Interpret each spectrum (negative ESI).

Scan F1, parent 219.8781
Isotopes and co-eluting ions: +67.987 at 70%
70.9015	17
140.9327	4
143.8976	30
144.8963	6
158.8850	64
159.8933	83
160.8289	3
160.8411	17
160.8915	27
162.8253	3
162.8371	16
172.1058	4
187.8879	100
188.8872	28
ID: Likely inorganic or metal-containing ion. Retention 35.0 min. CE 21.5.

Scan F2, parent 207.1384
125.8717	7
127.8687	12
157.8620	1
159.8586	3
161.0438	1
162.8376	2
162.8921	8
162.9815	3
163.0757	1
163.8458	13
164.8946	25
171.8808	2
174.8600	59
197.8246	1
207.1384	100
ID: Likely inorganic or metal-containing ion. The spectrum may be mixed. Retention 35.0 min. CE 21.5.

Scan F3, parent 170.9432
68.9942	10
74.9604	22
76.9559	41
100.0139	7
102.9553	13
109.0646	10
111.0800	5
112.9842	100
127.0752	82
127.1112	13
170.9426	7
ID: Likely inorganic or metal-containing ion. The spectrum may be mixed. Retention 35.0 min. CE 21.5.

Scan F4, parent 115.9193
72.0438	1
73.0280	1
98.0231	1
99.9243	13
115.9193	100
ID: Likely inorganic or metal-containing ion. Retention 35.0 min. CE 21.5.

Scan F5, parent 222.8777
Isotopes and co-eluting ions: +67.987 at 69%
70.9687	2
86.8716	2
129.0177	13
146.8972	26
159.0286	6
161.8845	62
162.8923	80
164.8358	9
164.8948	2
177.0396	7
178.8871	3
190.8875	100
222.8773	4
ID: Likely inorganic or metal-containing ion. Retention 35.0 min. CE 21.5.

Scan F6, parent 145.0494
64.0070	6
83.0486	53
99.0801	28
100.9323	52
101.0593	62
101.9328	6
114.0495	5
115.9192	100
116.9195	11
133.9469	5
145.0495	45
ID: Likely inorganic or metal-containing ion. This scan alone may not settle the call. The spectrum may be mixed. Retention 35.0 min. CE 21.5.

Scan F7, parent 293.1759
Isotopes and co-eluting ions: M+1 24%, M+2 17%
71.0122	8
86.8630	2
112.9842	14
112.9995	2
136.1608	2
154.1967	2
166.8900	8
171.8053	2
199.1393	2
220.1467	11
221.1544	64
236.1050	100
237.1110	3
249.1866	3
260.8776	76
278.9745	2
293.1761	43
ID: C17H25O4-; most likely C17H26O4 as [M-H]-. No structure assigned. This scan alone may not settle the call. Retention 35.1 min. CE 21.5.

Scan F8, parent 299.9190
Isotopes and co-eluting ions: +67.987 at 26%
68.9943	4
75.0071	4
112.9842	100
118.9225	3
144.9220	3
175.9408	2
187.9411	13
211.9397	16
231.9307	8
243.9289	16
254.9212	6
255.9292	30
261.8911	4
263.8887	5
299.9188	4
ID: Likely inorganic or metal-containing ion. Retention 35.1 min. CE 21.5.

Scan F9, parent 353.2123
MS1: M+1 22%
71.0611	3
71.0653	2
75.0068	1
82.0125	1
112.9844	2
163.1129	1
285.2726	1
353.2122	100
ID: The ion is C23H29O3-. This scan alone may not settle the call. Retention 35.1 min. CE 21.5.

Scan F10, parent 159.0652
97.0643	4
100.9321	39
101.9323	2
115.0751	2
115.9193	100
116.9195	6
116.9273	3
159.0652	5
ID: Likely inorganic or metal-containing ion. The spectrum may be mixed. Retention 35.1 min. CE 21.5.

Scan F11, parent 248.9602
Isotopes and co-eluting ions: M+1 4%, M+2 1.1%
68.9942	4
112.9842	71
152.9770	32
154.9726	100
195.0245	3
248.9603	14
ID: Likely inorganic or metal-containing ion. Retention 35.1 min. CE 21.5.

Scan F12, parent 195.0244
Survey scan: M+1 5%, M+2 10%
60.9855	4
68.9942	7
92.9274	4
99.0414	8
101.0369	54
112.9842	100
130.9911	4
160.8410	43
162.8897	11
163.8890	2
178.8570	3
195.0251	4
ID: Likely inorganic or metal-containing ion. Retention 35.1 min. CE 21.5.

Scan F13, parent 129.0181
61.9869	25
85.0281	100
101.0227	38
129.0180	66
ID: Likely inorganic or metal-containing ion. This scan alone may not settle the call. The spectrum may be mixed. Retention 35.1 min. CE 21.5.

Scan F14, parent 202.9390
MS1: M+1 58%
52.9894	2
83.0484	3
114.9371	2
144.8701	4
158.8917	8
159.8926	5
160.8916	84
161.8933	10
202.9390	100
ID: Likely inorganic or metal-containing ion. Retention 35.1 min. CE 21.5.

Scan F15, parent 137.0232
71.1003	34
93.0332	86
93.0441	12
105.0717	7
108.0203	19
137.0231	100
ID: Likely inorganic or metal-containing ion. This scan alone may not settle the call. Retention 35.1 min. CE 21.5.

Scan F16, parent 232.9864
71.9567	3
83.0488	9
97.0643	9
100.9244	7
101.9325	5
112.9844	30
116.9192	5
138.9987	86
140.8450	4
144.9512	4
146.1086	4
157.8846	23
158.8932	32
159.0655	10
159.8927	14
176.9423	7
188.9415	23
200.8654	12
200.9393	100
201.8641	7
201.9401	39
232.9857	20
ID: Likely inorganic or metal-containing ion. The spectrum may be mixed. Retention 35.1 min. CE 21.5.

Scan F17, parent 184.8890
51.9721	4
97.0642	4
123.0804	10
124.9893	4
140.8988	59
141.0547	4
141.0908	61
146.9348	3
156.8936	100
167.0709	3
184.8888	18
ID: Precursor loses CO to 156.8936, CO2 to 140.8988. No formula scored well. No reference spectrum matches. The spectrum may be mixed. Retention 35.1 min. CE 21.5.

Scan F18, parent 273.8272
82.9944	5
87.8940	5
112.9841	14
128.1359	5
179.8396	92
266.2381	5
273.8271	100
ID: Likely inorganic or metal-containing ion. Retention 35.1 min. CE 21.5.

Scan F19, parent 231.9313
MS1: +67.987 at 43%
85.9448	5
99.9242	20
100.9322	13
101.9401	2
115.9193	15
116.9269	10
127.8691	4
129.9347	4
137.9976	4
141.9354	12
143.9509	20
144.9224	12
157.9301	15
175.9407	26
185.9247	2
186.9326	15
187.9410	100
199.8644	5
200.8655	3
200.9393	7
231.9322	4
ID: Likely inorganic or metal-containing ion. Retention 35.1 min. CE 21.5.

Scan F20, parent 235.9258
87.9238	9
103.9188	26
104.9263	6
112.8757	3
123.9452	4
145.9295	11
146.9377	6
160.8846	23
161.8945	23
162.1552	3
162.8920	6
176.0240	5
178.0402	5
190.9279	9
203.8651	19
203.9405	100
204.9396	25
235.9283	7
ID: Likely inorganic or metal-containing ion. Retention 35.1 min. CE 21.5.

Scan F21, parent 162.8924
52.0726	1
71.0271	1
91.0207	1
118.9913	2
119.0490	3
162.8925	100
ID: Likely inorganic or metal-containing ion. This scan alone may not settle the call. Retention 35.1 min. CE 21.5.

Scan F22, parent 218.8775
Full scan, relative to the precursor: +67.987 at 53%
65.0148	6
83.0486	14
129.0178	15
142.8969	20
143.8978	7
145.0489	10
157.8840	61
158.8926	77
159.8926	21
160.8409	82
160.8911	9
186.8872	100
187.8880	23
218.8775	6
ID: Likely inorganic or metal-containing ion. Retention 35.1 min. CE 21.5.

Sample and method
Source: Solanum lycopersicum
Acquired on: Thermo Q Exactive Plus Orbitrap
Extract: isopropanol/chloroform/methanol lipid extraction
Treatment: hypoxia (48 h waterlogging)
Strain: Moneymaker
Material: roots
Method: C30 reversed phase, negative mode
Dataset: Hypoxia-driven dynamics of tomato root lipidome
